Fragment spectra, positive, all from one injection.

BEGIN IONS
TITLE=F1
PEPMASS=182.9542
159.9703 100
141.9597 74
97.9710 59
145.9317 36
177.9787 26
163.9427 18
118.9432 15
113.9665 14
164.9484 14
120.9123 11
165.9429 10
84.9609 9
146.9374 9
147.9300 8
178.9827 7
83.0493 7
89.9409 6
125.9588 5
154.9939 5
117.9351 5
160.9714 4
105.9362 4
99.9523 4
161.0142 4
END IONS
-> Likely inorganic or metal-containing ion. Eluted at 2.5 min.

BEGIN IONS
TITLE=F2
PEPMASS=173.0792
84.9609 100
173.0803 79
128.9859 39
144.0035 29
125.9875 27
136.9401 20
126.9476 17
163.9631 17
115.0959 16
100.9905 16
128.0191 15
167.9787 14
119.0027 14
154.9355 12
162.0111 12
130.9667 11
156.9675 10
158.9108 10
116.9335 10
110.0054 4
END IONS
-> Likely inorganic or metal-containing ion. A better scan would help confirm this. Eluted at 2.5 min.

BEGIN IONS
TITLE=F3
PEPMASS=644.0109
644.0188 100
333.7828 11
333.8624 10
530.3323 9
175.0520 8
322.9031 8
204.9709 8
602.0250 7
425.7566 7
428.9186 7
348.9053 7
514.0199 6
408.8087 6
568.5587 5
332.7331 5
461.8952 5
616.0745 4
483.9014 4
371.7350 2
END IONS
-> Likely inorganic or metal-containing ion. Eluted at 2.5 min.

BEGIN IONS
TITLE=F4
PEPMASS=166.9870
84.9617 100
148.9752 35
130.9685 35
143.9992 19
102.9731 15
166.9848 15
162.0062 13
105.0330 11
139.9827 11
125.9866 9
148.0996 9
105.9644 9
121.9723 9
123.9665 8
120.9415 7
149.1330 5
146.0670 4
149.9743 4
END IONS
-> Likely inorganic or metal-containing ion. Eluted at 2.5 min.

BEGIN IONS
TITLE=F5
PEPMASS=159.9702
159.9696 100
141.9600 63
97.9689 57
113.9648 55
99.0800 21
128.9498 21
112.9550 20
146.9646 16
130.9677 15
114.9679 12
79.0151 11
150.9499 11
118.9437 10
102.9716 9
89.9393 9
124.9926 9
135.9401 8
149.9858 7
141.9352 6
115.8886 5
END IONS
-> Likely inorganic or metal-containing ion. Eluted at 2.6 min.

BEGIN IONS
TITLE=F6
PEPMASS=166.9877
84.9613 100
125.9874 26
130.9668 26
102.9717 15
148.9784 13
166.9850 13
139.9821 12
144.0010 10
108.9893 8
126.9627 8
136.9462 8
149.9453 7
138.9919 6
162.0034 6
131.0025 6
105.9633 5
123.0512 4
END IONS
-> Likely inorganic or metal-containing ion. Eluted at 2.6 min.

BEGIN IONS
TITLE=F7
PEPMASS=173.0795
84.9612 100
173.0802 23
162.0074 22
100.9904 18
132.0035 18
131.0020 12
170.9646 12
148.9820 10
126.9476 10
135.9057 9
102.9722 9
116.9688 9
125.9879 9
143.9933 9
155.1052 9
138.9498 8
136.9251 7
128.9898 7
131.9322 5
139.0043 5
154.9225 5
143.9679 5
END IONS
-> Likely inorganic or metal-containing ion. A better scan would help confirm this. Eluted at 2.6 min.

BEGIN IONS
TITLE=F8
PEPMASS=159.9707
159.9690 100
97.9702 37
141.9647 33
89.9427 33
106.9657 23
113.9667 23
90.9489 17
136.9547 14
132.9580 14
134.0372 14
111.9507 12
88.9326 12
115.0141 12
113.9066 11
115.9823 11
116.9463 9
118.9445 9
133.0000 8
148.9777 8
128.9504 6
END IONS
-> Likely inorganic or metal-containing ion. Eluted at 2.6 min.

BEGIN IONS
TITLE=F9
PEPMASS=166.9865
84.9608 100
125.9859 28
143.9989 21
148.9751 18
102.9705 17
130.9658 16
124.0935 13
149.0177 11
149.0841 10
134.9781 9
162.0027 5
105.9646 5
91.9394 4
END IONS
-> Likely inorganic or metal-containing ion. Eluted at 2.6 min.

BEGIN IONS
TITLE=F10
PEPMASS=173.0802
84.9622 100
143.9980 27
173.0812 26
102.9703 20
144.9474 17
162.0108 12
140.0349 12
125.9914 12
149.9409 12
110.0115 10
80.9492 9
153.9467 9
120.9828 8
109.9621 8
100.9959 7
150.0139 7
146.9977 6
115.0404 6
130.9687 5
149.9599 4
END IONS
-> Likely inorganic or metal-containing ion. A better scan would help confirm this. Eluted at 2.6 min.

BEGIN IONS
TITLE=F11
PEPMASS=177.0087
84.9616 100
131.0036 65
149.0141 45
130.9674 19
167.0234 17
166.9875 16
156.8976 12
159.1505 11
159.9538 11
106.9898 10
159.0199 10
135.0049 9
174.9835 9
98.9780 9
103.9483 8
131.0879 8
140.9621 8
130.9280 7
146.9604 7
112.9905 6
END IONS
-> Probably not a sample metabolite as such: iron adduct ion, FeC4H11NO3+. Eluted at 2.7 min.

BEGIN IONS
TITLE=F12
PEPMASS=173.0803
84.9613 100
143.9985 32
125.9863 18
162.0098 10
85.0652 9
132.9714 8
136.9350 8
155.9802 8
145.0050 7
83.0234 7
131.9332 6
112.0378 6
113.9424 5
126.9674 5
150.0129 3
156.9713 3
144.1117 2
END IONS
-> Likely inorganic or metal-containing ion. A better scan would help confirm this. Eluted at 2.7 min.

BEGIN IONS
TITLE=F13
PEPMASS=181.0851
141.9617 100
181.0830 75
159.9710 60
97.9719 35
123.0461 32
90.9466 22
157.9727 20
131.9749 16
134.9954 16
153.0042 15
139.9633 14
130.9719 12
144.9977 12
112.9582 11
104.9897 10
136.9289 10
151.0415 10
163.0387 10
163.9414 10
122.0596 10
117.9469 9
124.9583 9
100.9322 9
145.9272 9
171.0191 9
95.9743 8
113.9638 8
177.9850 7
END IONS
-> Likely inorganic or metal-containing ion. Eluted at 2.7 min.

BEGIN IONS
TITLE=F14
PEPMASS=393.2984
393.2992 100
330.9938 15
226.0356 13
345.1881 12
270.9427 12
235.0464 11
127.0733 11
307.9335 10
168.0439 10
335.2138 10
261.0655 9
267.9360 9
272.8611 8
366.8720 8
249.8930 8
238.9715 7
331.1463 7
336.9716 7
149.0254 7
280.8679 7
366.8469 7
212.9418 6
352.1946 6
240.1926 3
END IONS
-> Best ion formula, uncertain: C22H42NaO4+. Another ion of the same compound would help confirm this. Eluted at 2.7 min.

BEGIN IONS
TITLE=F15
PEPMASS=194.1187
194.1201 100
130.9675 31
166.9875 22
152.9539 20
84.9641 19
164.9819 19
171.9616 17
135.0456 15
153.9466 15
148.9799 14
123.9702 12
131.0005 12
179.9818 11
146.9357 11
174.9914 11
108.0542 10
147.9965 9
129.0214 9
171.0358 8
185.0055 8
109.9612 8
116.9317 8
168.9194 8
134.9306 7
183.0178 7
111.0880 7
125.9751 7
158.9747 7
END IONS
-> Best ion formula, uncertain: C11H16NO2+. A better scan would help confirm this. Much of the strong signal is not assigned to this ion. Eluted at 2.7 min.

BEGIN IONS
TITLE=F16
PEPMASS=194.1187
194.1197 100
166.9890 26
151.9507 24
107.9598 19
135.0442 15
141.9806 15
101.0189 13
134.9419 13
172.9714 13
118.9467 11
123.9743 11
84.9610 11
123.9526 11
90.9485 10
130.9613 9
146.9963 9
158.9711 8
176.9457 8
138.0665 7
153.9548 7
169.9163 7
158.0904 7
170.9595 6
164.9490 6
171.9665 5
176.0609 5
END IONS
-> Best ion formula, uncertain: C11H16NO2+. A better scan would help confirm this. Much of the strong signal is not assigned to this ion. Eluted at 2.8 min.

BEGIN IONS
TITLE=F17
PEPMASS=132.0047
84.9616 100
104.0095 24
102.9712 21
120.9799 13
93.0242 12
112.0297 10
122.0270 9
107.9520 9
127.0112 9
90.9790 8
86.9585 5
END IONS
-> Likely inorganic or metal-containing ion. Eluted at 2.8 min.

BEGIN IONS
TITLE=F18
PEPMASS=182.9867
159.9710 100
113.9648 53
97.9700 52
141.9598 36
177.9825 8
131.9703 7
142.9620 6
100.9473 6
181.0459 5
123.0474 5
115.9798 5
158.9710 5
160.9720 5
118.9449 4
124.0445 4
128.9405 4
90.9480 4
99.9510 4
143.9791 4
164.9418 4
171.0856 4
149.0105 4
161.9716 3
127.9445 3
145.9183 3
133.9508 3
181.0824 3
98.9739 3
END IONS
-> Likely inorganic or metal-containing ion. Eluted at 2.8 min.

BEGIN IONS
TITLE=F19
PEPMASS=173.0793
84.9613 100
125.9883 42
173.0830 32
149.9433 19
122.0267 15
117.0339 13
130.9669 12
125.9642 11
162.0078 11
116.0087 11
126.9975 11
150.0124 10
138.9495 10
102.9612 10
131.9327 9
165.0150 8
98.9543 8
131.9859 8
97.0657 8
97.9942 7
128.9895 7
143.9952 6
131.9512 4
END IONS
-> Likely inorganic or metal-containing ion. A better scan would help confirm this. Eluted at 2.8 min.

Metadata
Mass spectrometer: maXis 4G
Study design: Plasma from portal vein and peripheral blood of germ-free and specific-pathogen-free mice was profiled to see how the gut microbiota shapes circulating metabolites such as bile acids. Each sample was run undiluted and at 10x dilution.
Run type: blank
Dataset: GF vs SPF murine portal peripheral blood
Tags: blood, mouse, bile acids, portal, peripheral, SPF
